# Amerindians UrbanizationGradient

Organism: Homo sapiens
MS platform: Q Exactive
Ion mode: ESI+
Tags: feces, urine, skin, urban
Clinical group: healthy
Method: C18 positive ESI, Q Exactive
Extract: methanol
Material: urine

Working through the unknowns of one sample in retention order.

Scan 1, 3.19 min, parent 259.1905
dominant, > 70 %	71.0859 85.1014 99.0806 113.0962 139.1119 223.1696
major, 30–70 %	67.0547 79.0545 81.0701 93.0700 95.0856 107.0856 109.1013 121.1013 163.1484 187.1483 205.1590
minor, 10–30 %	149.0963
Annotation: A weak lead: FA 14:1;O2, C14H26O4, [M+H]+. Estimated probability 0.51.
Peak formulas, by exact mass: 223.1696 C14H23O2+ (loss of 2 H2O) | 205.1590 C14H21O+ (loss of 3 H2O) | 187.1483 C14H19+ (loss of H8O4) | 163.1484 C12H19+ (loss of C2H8O4) | 139.1119 C9H15O+ (loss of C5H12O3) | 121.1013 C9H13+ (loss of C5H14O4) | 113.0962 C7H13O+ (loss of C7H14O3) | 109.1013 C8H13+ (loss of C6H14O4) | 107.0856 C8H11+ (loss of C6H16O4) | 99.0806 C6H11O+ (loss of C8H16O3) | 95.0856 C7H11+ (loss of C7H16O4) | 93.0700 C7H9+ (loss of C7H18O4) | 85.1014 C6H13+ (loss of C8H14O4) | 81.0701 C6H9+ (loss of C8H18O4) | 79.0545 C6H7+ (loss of C8H20O4) | 71.0859 C5H11+ (loss of C9H16O4) | 67.0547 C5H7+ (loss of C9H20O4)

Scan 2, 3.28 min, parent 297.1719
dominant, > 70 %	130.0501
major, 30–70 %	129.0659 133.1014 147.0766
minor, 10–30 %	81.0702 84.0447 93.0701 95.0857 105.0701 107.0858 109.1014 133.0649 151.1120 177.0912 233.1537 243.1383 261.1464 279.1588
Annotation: Small ions: 133.1014 C10H13+, 109.1014 C8H13+, 107.0858 C8H11+, 105.0701 C8H9+, 95.0857 C7H11+, 93.0701 C7H9+, 84.0447 C4H6NO+, 81.0702 C6H9+.

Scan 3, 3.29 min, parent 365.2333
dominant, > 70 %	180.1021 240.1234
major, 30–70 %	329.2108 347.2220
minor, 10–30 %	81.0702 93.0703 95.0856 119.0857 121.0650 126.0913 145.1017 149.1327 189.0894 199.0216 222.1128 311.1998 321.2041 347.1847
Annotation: C21H33O5+; most likely C21H32O5 as [M+H]+. No structure assigned.

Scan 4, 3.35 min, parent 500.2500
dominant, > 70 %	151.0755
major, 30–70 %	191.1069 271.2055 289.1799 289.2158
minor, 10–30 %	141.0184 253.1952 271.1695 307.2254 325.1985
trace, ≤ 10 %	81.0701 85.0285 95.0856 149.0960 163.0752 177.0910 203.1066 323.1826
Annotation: Small ions: 95.0856 C7H11+, 85.0285 C4H5O2+, 81.0701 C6H9+.

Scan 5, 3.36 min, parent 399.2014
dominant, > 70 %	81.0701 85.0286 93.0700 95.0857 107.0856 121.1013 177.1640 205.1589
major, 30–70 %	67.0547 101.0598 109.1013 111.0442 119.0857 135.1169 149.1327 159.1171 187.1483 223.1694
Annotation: Best ion formula, uncertain: C20H31O8+. A better scan would help confirm this. Estimated probability 0.89.
Peak formulas, by exact mass: 223.1694 C14H23O2+ (loss of C6H8O6) | 205.1589 C14H21O+ (loss of C6H10O7) | 187.1483 C14H19+ | 177.1640 C13H21+ | 159.1171 C12H15+ | 149.1327 C11H17+ | 135.1169 C10H15+ | 121.1013 C9H13+ | 119.0857 C9H11+ | 111.0442 C6H7O2+ | 109.1013 C8H13+ | 107.0856 C8H11+ | 101.0598 C5H9O2+ | 95.0857 C7H11+ | 93.0700 C7H9+ | 85.0286 C4H5O2+ | 81.0701 C6H9+ | 67.0547 C5H7+

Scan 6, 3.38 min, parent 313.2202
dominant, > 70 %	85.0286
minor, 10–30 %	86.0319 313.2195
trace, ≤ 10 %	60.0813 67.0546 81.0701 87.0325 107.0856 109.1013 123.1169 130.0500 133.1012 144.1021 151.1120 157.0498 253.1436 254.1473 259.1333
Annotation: Small ions: 151.1120 C10H15O+, 123.1169 C9H15+, 109.1013 C8H13+, 85.0286 C4H5O2+, 81.0701 C6H9+, 60.0813 C3H10N+.

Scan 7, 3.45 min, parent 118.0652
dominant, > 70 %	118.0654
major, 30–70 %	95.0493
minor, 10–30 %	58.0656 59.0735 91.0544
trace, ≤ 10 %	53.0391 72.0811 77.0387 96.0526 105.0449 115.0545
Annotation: Ion formula C8H8N+; adduct and structure open.

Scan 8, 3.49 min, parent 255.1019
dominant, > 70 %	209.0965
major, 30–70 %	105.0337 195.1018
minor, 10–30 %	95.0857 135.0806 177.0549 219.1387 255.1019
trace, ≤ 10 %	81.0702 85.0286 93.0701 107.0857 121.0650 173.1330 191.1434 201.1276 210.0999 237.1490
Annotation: [M+H]+ of C16H14O3; best candidate, uncertain: Ketoprofen, CC(C(=O)O)c1cccc(C(=O)c2ccccc2)c1. Likely class: Benzene and substituted derivatives. Estimated probability 0.69.
Structure candidates for C16H14O3 [M+H]+, most likely first: 69% Ketoprofen, CC(C(=O)O)c1cccc(C(=O)c2ccccc2)c1 | 31% other
Peak formulas, by exact mass: 255.1019 C16H15O3+ precursor | 209.0965 C15H13O+ (loss of CH2O2) | 177.0549 C10H9O3+ (loss of C6H6) | 135.0806 C9H11O+ (loss of C7H4O2) | 121.0650 C8H9O+ (loss of C8H6O2) | 107.0857 C8H11+ (loss of C8H4O3) | 105.0337 C7H5O+ (loss of C9H10O2) | 93.0701 C7H9+ (loss of C9H6O3) | 85.0286 C4H5O2+ (loss of C12H10O) | 81.0702 C6H9+ (loss of C10H6O3)

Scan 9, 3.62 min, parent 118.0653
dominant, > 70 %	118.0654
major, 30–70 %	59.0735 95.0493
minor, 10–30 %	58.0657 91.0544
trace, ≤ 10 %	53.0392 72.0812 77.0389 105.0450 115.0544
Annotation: Ion formula C8H8N+; adduct and structure open.

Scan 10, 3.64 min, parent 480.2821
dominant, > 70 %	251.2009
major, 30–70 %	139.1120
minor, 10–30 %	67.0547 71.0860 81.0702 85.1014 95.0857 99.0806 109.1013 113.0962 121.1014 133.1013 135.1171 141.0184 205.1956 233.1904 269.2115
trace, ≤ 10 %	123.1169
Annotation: Best ion formula, uncertain: C22H42NO10+. Estimated probability 0.73.
Peak formulas, by exact mass: 269.2115 C16H29O3+ | 251.2009 C16H27O2+ | 233.1904 C16H25O+ | 205.1956 C15H25+ | 141.0184 C6H5O4+ | 139.1120 C9H15O+ | 135.1171 C10H15+ | 133.1013 C10H13+ | 123.1169 C9H15+ | 121.1014 C9H13+ | 113.0962 C7H13O+ | 109.1013 C8H13+ | 99.0806 C6H11O+ | 95.0857 C7H11+ | 85.1014 C6H13+ | 81.0702 C6H9+ | 71.0860 C5H11+ | 67.0547 C5H7+

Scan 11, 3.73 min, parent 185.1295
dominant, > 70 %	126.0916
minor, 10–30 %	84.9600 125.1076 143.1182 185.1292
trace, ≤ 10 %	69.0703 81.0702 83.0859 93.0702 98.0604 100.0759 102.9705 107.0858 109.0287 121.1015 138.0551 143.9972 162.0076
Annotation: C9H17N2O2+; most likely C9H16N2O2 as [M+H]+. No structure assigned. Estimated probability 0.79.
Structure candidates for C9H16N2O2 [M+H]+, most likely first: 35% N-[3-(2-oxopyrrolidin-1-yl)propyl]acetamide, CC(=O)NCCCN1CCCC1=O | 65% other
Peak formulas, by exact mass: 185.1292 C9H17N2O2+ precursor | 143.1182 C7H15N2O+ (loss of C2H2O) | 126.0916 C7H12NO+ (loss of C2H5NO) | 125.1076 C7H13N2+ (loss of C2H4O2) | 107.0858 C8H11+ (loss of CH6N2O2) | 100.0759 C5H10NO+ (loss of C4H7NO) | 98.0604 C5H8NO+ (loss of C4H9NO) | 93.0702 C7H9+ (loss of C2H8N2O2) | 83.0859 C6H11+ (loss of C3H6N2O2)

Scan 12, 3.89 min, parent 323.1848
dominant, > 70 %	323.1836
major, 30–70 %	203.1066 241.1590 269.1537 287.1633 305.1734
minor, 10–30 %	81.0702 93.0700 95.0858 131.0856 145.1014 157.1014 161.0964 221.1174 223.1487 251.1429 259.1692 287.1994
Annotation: Losses from the precursor: H2O to 305.1734, 2 H2O to 287.1633, 3 H2O to 269.1537, CH2O2 + H2O to 259.1692. Small ions: 157.1014 C12H13+, 145.1014 C11H13+, 131.0856 C10H11+, 95.0858 C7H11+, 93.0700 C7H9+, 81.0702 C6H9+.

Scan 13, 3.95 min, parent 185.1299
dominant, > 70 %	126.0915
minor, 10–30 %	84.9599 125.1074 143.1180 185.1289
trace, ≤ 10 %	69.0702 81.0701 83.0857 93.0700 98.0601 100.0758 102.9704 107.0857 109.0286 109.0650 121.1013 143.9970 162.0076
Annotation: C9H17N2O2+; most likely C9H16N2O2 as [M+H]+. No structure assigned. Estimated probability 0.80.
Structure candidates for C9H16N2O2 [M+H]+, most likely first: 35% N-[3-(2-oxopyrrolidin-1-yl)propyl]acetamide, CC(=O)NCCCN1CCCC1=O | 65% other
Peak formulas, by exact mass: 185.1289 C9H17N2O2+ precursor | 143.1180 C7H15N2O+ (loss of C2H2O) | 126.0915 C7H12NO+ (loss of C2H5NO) | 125.1074 C7H13N2+ (loss of C2H4O2) | 107.0857 C8H11+ (loss of CH6N2O2) | 100.0758 C5H10NO+ (loss of C4H7NO) | 98.0601 C5H8NO+ (loss of C4H9NO) | 93.0700 C7H9+ (loss of C2H8N2O2) | 83.0857 C6H11+ (loss of C3H6N2O2) | 69.0702 C5H9+ (loss of C4H8N2O2)

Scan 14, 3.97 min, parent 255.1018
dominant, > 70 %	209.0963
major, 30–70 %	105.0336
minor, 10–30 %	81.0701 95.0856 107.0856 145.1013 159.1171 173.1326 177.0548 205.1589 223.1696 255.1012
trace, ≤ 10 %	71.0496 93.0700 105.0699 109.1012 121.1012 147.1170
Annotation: [M+H]+ of C16H14O3; best candidate, uncertain: Ketoprofen, CC(C(=O)O)c1cccc(C(=O)c2ccccc2)c1. Likely class: Benzene and substituted derivatives. Estimated probability 0.69.
Structure candidates for C16H14O3 [M+H]+, most likely first: 69% Ketoprofen, CC(C(=O)O)c1cccc(C(=O)c2ccccc2)c1 | 31% other
Peak formulas, by exact mass: 255.1012 C16H15O3+ precursor | 209.0963 C15H13O+ (loss of CH2O2) | 177.0548 C10H9O3+ (loss of C6H6) | 107.0856 C8H11+ (loss of C8H4O3) | 105.0699 C8H9+ (loss of C8H6O3) | 105.0336 C7H5O+ (loss of C9H10O2) | 93.0700 C7H9+ (loss of C9H6O3) | 81.0701 C6H9+ (loss of C10H6O3) | 71.0496 C4H7O+ (loss of C12H8O2)

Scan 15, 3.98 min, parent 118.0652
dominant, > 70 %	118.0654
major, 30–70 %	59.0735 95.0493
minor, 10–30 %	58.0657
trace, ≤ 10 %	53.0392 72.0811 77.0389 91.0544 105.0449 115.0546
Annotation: Ion formula C8H8N+; adduct and structure open.
